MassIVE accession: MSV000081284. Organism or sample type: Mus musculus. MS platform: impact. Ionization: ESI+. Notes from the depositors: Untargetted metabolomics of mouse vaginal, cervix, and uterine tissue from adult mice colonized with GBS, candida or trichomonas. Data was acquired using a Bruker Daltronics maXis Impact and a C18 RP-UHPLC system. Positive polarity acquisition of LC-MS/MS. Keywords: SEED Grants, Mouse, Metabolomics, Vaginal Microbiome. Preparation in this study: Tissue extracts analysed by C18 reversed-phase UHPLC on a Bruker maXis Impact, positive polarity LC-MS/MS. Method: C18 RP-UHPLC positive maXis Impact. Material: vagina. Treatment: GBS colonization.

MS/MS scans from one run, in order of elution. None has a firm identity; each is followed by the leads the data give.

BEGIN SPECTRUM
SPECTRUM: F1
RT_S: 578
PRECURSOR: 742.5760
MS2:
	86.0979[863]
	120.9674[328]
	146.9823[2257]
	164.0074[1138]
	184.0730[10000]
	185.0749[324]
	359.2594[332]
	537.5302[917]
	538.5312[475]
	560.5102[548]
	577.5228[454]
	599.5047[443] C39H67O4+ (loss of C3H14NO3P)
	683.4985[3000] C39H72O7P+ (loss of C3H9N)
	684.5018[1954]
	685.5018[349]
	697.4820[358]
	740.5212[703]
	742.5745[2776] C42H81NO7P+ precursor
END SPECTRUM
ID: C42H81NO7P+; most likely C42H80NO7P as [M+H]+. No structure assigned. Class: Glycerophospholipids. A better scan would help confirm this. (p = 0.81)

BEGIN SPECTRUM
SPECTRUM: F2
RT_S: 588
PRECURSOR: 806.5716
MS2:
	86.0985[1160]
	146.9820[10000]
	164.9915[797]
	184.0731[7944]
	601.5217[2047] C39H69O4+
	602.5259[795]
	603.5350[1389] C39H71O4+
	621.4859[550]
	623.5030[4275]
	624.5059[2229]
	625.5159[3342] C34H74O7P+ (loss of C12H7NO)
	626.5229[1175]
	747.4973[4600] C43H72O8P+ (loss of C3H9N)
	748.5015[2115]
	749.5128[3401] C43H74O8P+ (loss of C3H7N)
	750.5164[1208]
	804.5552[821]
	806.5714[7544] C46H81NO8P+ precursor
END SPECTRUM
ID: Ion formula C46H81NO8P+; adduct and structure open. Class: Glycerophospholipids. (p = 0.95)

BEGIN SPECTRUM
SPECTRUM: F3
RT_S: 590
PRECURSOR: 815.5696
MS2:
	146.9824[1627]
	184.0735[10000]
	185.0756[699]
	186.0786[217]
	207.9971[286]
	629.5493[234]
	631.5068[378]
	635.5054[630]
	636.5137[243]
	755.5055[1210] C45H72O7P+ (loss of C2H8N2)
	756.5071[665]
	757.5120[313]
	759.5001[541]
	812.5262[825]
	812.6123[467]
	813.5273[524]
	813.6300[261]
	815.5673[4919] C47H80N2O7P+ precursor
END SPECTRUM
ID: Ion formula probably C47H80N2O7P+. Another ion of the same compound would help confirm this. (p = 0.67)

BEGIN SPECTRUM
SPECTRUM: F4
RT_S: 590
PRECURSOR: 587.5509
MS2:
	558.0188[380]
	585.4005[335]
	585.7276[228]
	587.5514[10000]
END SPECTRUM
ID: Ion formula probably C36H72N2NaO2+. Another ion of the same compound would help confirm this.

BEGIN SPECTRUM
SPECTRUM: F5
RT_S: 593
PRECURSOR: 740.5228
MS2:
	120.9673[2681]
	146.9823[8291]
	164.0082[6519]
	184.0733[2961]
	537.4938[2517]
	558.4894[5659] C36H64NO3+ (loss of C5H11O5P)
	559.4818[3752]
	577.5190[3030] C37H69O4+ (loss of C4H6NO4P)
	597.4894[4956] C39H65O4+ (loss of C2H10NO4P)
	599.5060[2695] C39H67O4+ (loss of C2H8NO4P)
	603.5364[10000] C39H71O4+ (loss of C2H4NO4P)
	604.5399[2057]
	682.4799[7007] C38H69NO7P+ (loss of C3H6O)
	683.4888[7056] C38H70NO7P+•
	684.4918[2561]
	697.4757[1855]
	738.5525[1702]
	740.5272[3394] C41H75NO8P+ precursor
END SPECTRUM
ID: Ion formula probably C41H75NO8P+. (p = 0.80)

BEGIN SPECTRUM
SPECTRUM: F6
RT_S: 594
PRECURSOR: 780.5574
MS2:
	86.0979[692]
	146.9818[6001]
	164.9915[470]
	184.0730[10000]
	185.0768[277]
	389.3041[270]
	575.5050[1396] C37H67O4+
	576.5056[526]
	577.5189[645] C37H69O4+
	597.4867[2764]
	598.4907[1136]
	599.5005[1214]
	600.5078[352]
	721.4811[2336] C41H70O8P+ (loss of C3H9N)
	722.4837[1115]
	723.4942[1120] C41H72O8P+ (loss of C3H7N)
	724.4966[450]
	780.5549[3718] C44H79NO8P+ precursor
END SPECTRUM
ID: Probably PC 36:5, C44H78NO8P, as [M+H]+. A better scan would help confirm this. (p = 0.71)

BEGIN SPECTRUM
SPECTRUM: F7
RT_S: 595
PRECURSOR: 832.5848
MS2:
	146.9819[10000]
	164.9924[1498]
	184.0732[8145]
	627.5388[2444]
	628.5405[1407] C37H75NO4P+
	647.5012[3389]
	648.5084[1390]
	649.5206[4751]
	650.5220[2361]
	651.5383[6006]
	652.5380[1766]
	771.4949[2625]
	772.4987[1337]
	773.5134[6118] C45H74O8P+ (loss of C3H9N)
	774.5157[3181]
	775.5199[2827]
	830.5733[4243]
	832.5884[8506] C48H83NO8P+ precursor
END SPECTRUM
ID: Ion formula probably C48H83NO8P+. A better scan would help confirm this. (p = 0.89)

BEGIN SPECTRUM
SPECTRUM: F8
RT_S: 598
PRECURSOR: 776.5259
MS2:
	86.0981[1389]
	146.9823[10000]
	184.0733[4270]
	385.2732[1327]
	389.3039[1206] C25H41O3+
	575.5076[2467] C40H65NO+•
	576.5096[820]
	593.4557[4092]
	594.4603[1571]
	597.4865[5796]
	598.4901[1606]
	717.4505[2771] C41H66O8P+ (loss of C3H9N)
	718.4557[1415] C41H67O8P+•
	721.4814[6025] C41H70O8P+ (loss of C3H5N)
	722.4835[1534]
	731.5000[1093] C43H72O7P+ (loss of CH3NO)
	774.5500[1001]
	776.5255[3923] C44H75NO8P+ precursor
END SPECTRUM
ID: Ion formula probably C44H75NO8P+. (p = 0.85)

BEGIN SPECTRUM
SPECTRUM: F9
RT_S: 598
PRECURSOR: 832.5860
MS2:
	146.9820[4009] C2H5NaO4P+
	164.9936[570]
	184.0728[10000]
	185.0757[552]
	627.5357[678]
	647.5068[850] C43H67O4+ (loss of C3H17NNaO4P)
	648.5091[517]
	649.5197[1799]
	650.5248[945]
	651.5334[1689]
	652.5386[582]
	771.5011[668]
	772.4989[365]
	773.5175[1670]
	774.5169[717]
	775.5248[745] C43H77NaO8P+ (loss of C3H7N)
	830.5725[1554]
	832.5881[3547] C46H84NNaO8P+ precursor
END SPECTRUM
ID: Ion formula probably C46H84NNaO8P+. Class: Glycerophospholipids. (p = 0.61)

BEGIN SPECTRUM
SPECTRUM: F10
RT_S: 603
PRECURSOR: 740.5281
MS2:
	120.9672[926]
	146.9821[4744]
	164.0092[2012]
	184.0751[1921]
	263.2387[1013]
	337.2716[860]
	537.4881[1855] C34H65O4+
	558.4868[1876] C36H64NO3+ (loss of C5H11O5P)
	559.4770[1198] C39H61NO+•
	577.5232[1267] C40H67NO+•
	599.5060[6514] C39H67O4+ (loss of C2H8NO4P)
	600.5109[2371]
	603.5374[10000] C39H71O4+ (loss of C2H4NO4P)
	604.5413[1862]
	682.4844[2384] C38H69NO7P+ (loss of C3H6O)
	683.4874[2343] C38H70NO7P+•
	684.4731[957]
	740.5306[1110] C41H75NO8P+ precursor
END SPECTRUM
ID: Ion formula probably C41H75NO8P+. (p = 0.80)

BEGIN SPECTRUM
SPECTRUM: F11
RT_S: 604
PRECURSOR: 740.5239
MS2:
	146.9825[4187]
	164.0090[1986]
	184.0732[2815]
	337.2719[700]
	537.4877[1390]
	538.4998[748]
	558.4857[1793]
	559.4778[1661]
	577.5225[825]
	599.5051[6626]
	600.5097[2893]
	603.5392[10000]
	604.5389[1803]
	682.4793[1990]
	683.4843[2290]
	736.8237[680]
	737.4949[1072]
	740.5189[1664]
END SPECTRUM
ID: Ion formula C41H75NO8P+; adduct and structure open.

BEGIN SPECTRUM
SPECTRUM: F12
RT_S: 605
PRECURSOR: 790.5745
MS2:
	86.0987[514]
	146.9818[2242] C2H5NaO4P+
	164.0070[448]
	184.0734[10000]
	185.0764[843]
	585.5235[893]
	607.5098[1040]
	608.5167[493]
	649.5214[372]
	653.5530[409] C43H73O4+ (loss of CH9NNaO3P)
	729.4846[448]
	731.5028[3879] C41H73NaO7P+ (loss of C3H9N)
	732.5067[1815]
	733.5162[528] C41H75NaO7P+ (loss of C3H7N)
	787.6016[494]
	788.5304[789]
	788.6201[349]
	790.5756[2927] C44H82NNaO7P+ precursor
END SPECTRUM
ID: Ion formula probably C44H82NNaO7P+. Class: Glycerophospholipids. (p = 0.74)

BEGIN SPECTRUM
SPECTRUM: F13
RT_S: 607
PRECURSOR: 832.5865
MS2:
	86.0990[756]
	146.9826[3213] C2H5NaO4P+
	184.0732[10000]
	185.0771[400]
	207.9976[486] C3H8NNaO6P+
	627.5375[761]
	628.5460[242]
	647.5034[414]
	649.5197[1797]
	650.5229[918] C37H74NNaO4P+ (loss of C9H10O4)
	651.5327[920]
	652.5369[255]
	771.4941[406]
	773.5134[1752] C43H75NaO8P+ (loss of C3H9N)
	774.5148[1056] C43H76NaO8P+•
	775.5335[709]
	830.5766[901]
	832.5867[3149] C46H84NNaO8P+ precursor
END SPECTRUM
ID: Ion formula probably C46H84NNaO8P+. Class: Glycerophospholipids. (p = 0.61)

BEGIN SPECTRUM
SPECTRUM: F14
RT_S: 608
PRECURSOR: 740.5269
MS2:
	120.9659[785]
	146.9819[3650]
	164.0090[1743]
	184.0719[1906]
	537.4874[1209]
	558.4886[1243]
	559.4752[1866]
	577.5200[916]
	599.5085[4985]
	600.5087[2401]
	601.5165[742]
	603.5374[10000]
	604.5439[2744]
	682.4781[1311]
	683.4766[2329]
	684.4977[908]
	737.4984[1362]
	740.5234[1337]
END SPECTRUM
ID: Ion formula probably C41H75NO8P+. A better scan would help confirm this.

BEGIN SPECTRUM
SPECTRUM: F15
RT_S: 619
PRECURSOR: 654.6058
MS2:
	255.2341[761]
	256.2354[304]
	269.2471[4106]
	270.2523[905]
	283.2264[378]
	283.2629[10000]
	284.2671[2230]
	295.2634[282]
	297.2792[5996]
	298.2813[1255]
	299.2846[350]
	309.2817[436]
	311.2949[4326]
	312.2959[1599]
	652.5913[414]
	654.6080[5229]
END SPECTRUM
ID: Tentative formulas, best first: C40H80NO5+, score 0.38. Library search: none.

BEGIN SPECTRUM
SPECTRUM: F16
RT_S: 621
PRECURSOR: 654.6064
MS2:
	255.2309[811] C16H31O2+
	269.2472[3572] C17H33O2+
	270.2489[391]
	283.2632[10000] C18H35O2+
	284.2677[1750]
	297.2792[7139] C19H37O2+
	298.2798[1654]
	309.2759[299]
	311.2952[4980] C20H39O2+
	312.2971[1266]
	652.5930[359]
	654.6071[6333] C40H80NO5+ precursor
END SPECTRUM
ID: Ion formula probably C40H80NO5+.

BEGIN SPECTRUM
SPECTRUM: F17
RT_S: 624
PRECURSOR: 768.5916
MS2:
	146.9822[738]
	164.0086[743]
	184.0732[10000]
	185.0775[583]
	603.5398[401]
	623.5093[255]
	624.5099[1254] C37H71NO4P+ (loss of C7H12O3)
	625.5186[1229]
	626.5275[358]
	627.5299[310]
	628.5375[269]
	709.4847[481]
	727.4806[356]
	765.5174[1169]
	765.8549[1332]
	766.1880[670]
	766.5341[948]
	768.5897[1104] C44H83NO7P+ precursor
END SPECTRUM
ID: Ion formula C44H83NO7P+; adduct and structure open. Class: Glycerophospholipids. (p = 0.98)

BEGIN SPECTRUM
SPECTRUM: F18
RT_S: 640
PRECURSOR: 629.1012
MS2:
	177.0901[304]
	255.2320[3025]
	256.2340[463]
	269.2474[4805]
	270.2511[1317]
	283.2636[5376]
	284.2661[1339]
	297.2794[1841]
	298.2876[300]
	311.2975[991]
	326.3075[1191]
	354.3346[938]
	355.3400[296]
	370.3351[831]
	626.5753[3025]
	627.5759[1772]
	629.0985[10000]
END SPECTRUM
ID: Reads as inorganic or metal-containing ion. A better scan would help confirm this. (p = 0.78)

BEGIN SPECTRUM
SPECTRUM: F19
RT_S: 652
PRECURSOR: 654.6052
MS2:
	255.2325[1472] C16H31O2+
	269.2481[4814] C17H33O2+
	270.2478[1249]
	283.2630[10000] C18H35O2+
	284.2656[2778]
	295.2655[499]
	297.2791[8979] C19H37O2+
	298.2841[1691]
	309.2807[489] C20H37O2+
	311.2943[7373] C20H39O2+
	312.2942[1776]
	370.3322[370]
	652.5884[589]
	654.6060[7729] C40H80NO5+ precursor
END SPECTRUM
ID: Ion formula probably C40H80NO5+.

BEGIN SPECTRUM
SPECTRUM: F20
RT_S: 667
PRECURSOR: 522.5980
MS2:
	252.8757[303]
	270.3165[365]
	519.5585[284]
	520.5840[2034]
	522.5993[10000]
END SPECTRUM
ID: Ion formula C36H76N+; adduct and structure open. A better scan would help confirm this.

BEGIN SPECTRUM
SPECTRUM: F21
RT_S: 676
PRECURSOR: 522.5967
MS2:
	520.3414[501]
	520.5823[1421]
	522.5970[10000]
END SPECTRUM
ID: Ion formula probably C36H76N+.

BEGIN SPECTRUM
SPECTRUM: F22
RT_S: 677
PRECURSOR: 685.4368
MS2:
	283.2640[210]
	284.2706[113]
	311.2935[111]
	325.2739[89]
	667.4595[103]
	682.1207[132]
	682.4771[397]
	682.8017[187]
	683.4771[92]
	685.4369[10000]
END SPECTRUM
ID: Ion formula C42H63NaO4P+; adduct and structure open. Another ion of the same compound would help confirm this.

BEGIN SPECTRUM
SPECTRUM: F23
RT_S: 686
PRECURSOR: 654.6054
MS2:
	226.9501[1127]
	255.2327[999] C16H31O2+
	269.2473[5259] C17H33O2+
	270.2505[1083]
	283.2634[10000] C18H35O2+
	284.2637[2073]
	297.2777[7832] C19H37O2+
	298.2813[1967]
	311.2926[5986]
	312.2969[1370]
	654.6035[8652] C40H80NO5+ precursor
END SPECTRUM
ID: Ion formula probably C40H80NO5+.

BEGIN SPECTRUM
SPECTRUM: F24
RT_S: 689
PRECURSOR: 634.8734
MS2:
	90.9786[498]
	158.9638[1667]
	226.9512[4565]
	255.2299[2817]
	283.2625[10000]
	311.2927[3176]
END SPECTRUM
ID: Reads as inorganic or metal-containing ion. (p = 0.80)

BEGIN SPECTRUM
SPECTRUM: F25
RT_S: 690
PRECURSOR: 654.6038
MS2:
	255.2311[935] C16H31O2+
	269.2476[4636] C17H33O2+
	270.2507[753]
	283.2166[241]
	283.2629[10000] C18H35O2+
	284.2677[1613]
	285.2670[298]
	295.2691[285]
	297.2782[7925] C19H37O2+
	298.2839[1599]
	311.2938[5396] C20H39O2+
	312.2971[1279]
	370.3318[217]
	520.3432[507]
	652.6072[238]
	654.6045[5249] C40H80NO5+ precursor
END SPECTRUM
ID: Ion formula probably C40H80NO5+.
